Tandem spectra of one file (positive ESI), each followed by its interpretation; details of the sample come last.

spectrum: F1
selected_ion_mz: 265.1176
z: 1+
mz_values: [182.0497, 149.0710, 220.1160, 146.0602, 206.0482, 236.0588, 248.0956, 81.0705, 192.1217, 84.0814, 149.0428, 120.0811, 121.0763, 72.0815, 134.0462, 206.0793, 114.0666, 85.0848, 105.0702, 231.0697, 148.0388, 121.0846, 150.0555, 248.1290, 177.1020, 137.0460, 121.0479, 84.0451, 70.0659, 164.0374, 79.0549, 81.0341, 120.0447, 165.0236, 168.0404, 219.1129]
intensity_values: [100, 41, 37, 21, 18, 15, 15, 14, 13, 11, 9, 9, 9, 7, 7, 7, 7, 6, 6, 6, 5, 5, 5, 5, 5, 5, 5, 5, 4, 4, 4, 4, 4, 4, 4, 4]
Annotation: Fragments with one fitting formula: 134.0462 C5H4N5+, 121.0763 C7H9N2+, 120.0811 C8H10N+, 114.0666 C4H8N3O+, 105.0702 C8H9+, 84.0814 C5H10N+, 81.0705 C6H9+, 72.0815 C4H10N+. It comes off at 532 s.

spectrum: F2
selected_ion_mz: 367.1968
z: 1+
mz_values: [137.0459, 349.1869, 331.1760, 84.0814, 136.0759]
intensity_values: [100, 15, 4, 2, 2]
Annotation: Candidate ion formulas, none certain: C17H27N4O5+, score 0.70. The first would be C17H26N4O5 as [M+H]+. Under C17H27N4O5+: fragment formulas: 349.1869 C17H25N4O4+, 137.0459 C5H5N4O+. Losses from the precursor: H2O to 349.1869. It comes off at 537 s.

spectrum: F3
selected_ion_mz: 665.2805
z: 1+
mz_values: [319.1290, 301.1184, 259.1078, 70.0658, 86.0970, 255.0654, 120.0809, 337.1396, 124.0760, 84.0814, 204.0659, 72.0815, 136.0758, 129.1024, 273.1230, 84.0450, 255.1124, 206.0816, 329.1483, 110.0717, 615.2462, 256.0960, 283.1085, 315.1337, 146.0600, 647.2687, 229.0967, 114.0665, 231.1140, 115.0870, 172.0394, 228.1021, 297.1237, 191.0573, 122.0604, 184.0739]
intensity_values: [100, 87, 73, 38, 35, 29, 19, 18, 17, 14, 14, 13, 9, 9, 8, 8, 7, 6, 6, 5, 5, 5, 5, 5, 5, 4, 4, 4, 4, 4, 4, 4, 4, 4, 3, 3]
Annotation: Candidate ion formulas, none certain: C34H41N4O10+, score 0.09. Fragments with one fitting formula: 136.0758 C8H10NO+, 129.1024 C6H13N2O+, 124.0760 C7H10NO+, 120.0809 C8H10N+, 110.0717 C5H8N3+, 86.0970 C5H12N+, 84.0814 C5H10N+, 84.0450 C4H6NO+, 72.0815 C4H10N+, 70.0658 C4H8N+. Possible markers: 120.0809 (phenylalanine immonium), 70.0658 (proline immonium). It comes off at 536 s.

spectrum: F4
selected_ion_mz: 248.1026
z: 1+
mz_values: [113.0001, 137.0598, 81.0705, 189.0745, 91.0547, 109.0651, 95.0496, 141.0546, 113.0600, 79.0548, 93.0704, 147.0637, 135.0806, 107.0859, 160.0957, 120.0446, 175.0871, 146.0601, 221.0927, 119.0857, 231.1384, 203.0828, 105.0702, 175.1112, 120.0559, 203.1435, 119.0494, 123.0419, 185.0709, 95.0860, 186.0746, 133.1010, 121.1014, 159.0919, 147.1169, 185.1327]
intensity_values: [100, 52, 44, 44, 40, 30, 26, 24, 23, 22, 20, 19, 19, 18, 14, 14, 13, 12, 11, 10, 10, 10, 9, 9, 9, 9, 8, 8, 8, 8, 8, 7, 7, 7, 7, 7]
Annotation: Losses from the precursor: HCN to 221.0927. Fragments with one fitting formula: 159.0919 C10H11N2+, 141.0546 C7H9O3+, 135.0806 C9H11O+, 133.1010 C10H13+, 121.1014 C9H13+, 120.0559 C6H6N3+, 119.0857 C9H11+, 113.0600 C6H9O2+, 109.0651 C7H9O+, 107.0859 C8H11+, 105.0702 C8H9+, 95.0860 C7H11+, 95.0496 C6H7O+, 93.0704 C7H9+, 91.0547 C7H7+, 81.0705 C6H9+, 79.0548 C6H7+. Possible markers: 91.0547 (benzyl or tropylium). It comes off at 541 s.

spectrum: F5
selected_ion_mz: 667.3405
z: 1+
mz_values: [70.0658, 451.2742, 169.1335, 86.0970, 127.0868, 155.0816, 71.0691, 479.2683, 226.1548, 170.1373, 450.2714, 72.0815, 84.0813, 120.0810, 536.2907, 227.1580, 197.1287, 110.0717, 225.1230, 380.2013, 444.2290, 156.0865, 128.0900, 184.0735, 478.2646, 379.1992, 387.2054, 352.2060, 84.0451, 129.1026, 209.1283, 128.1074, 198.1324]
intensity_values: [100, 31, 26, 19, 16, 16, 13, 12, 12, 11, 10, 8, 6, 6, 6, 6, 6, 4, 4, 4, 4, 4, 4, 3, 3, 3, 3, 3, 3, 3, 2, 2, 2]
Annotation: Ion formula probably C29H47N8O10+. Confidence 0.76. It comes off at 528 s.
Fragment ions: m/z 70.0658 C4H8N+; m/z 72.0815 C4H10N+; m/z 84.0813 C5H10N+; m/z 86.0970 C5H12N+; m/z 110.0717 C5H8N3+; m/z 120.0810 C8H10N+; m/z 127.0868 C6H11N2O+; m/z 155.0816 C7H11N2O2+; m/z 169.1335 C9H17N2O+; m/z 197.1287 C10H17N2O2+; m/z 225.1230 C11H17N2O3+; m/z 226.1548 C11H20N3O2+

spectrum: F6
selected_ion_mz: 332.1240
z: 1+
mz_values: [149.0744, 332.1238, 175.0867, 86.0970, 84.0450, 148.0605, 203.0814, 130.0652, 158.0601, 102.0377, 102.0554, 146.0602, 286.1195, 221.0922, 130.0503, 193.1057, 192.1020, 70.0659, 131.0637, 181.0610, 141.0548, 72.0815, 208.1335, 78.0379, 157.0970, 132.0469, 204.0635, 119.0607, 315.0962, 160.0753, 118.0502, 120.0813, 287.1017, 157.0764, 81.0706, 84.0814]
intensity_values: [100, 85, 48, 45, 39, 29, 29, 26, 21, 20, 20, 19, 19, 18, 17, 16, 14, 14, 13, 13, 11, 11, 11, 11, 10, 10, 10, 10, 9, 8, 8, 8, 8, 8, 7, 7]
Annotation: Likely formula C16H17N3O5 ([M+H]+, ion C16H18N3O5+). This scan alone may not settle the call. Confidence 0.72. It comes off at 525 s.
Fragment ions: m/z 70.0659 C4H8N+; m/z 72.0815 C4H10N+; m/z 81.0706 C6H9+; m/z 84.0450 C4H6NO+; m/z 84.0814 C5H10N+; m/z 86.0970 C5H12N+; m/z 102.0554 C4H8NO2+; m/z 118.0502 C4H8NO3+; m/z 119.0607 C7H7N2+; m/z 120.0813 C8H10N+; m/z 130.0503 C5H8NO3+; m/z 130.0652 C9H8N+; m/z 141.0548 C7H9O3+; m/z 146.0602 C9H8NO+; m/z 148.0605 C5H10NO4+; m/z 157.0764 C10H9N2+; m/z 157.0970 C7H13N2O2+; m/z 158.0601 C10H8NO+; m/z 160.0753 C10H10NO+; m/z 175.0867 C10H11N2O+; m/z 181.0610 C8H9N2O3+; m/z 192.1020 C11H14NO2+; m/z 203.0814 C11H11N2O2+; m/z 221.0922 C11H13N2O3+; m/z 286.1195 C15H16N3O3+ loss of CH2O2; m/z 332.1238 C16H18N3O5+ precursor

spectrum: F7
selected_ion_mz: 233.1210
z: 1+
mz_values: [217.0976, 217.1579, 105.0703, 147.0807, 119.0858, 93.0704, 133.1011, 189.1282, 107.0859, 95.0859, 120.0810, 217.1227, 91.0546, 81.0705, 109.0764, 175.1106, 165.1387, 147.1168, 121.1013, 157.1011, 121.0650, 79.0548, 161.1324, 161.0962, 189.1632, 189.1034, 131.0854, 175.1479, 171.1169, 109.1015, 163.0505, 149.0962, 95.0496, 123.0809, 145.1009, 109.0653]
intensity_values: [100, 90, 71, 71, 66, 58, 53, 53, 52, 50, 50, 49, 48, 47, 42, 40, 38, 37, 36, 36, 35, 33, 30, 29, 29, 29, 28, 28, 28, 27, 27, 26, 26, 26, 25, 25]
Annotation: Fragments with one fitting formula: 109.1015 C8H13+, 95.0859 C7H11+, 81.0705 C6H9+. It comes off at 529 s.

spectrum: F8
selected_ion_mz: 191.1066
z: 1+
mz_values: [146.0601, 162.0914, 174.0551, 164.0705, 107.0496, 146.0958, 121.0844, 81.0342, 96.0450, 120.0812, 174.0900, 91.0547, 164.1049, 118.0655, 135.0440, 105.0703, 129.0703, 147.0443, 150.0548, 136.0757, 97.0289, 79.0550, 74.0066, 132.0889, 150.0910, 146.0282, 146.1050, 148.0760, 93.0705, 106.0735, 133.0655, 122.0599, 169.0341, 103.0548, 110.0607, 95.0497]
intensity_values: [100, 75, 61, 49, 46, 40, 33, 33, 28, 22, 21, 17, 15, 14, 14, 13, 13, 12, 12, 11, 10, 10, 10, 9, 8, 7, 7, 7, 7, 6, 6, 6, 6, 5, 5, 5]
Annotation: Losses from the precursor: C4H8 to 135.0440. Fragments with one fitting formula: 136.0757 C8H10NO+, 129.0703 C10H9+, 122.0599 C7H8NO+, 120.0812 C8H10N+, 118.0655 C8H8N+, 107.0496 C7H7O+, 105.0703 C8H9+, 103.0548 C8H7+, 97.0289 C5H5O2+, 95.0497 C6H7O+, 93.0705 C7H9+, 91.0547 C7H7+, 81.0342 C5H5O+, 79.0550 C6H7+. Possible markers: 120.0812 (phenylalanine immonium), 91.0547 (benzyl or tropylium). It comes off at 526 s.

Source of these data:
MS platform: Q Exactive
Sample: extract: methanol; run type: medium control; medium: SY
Data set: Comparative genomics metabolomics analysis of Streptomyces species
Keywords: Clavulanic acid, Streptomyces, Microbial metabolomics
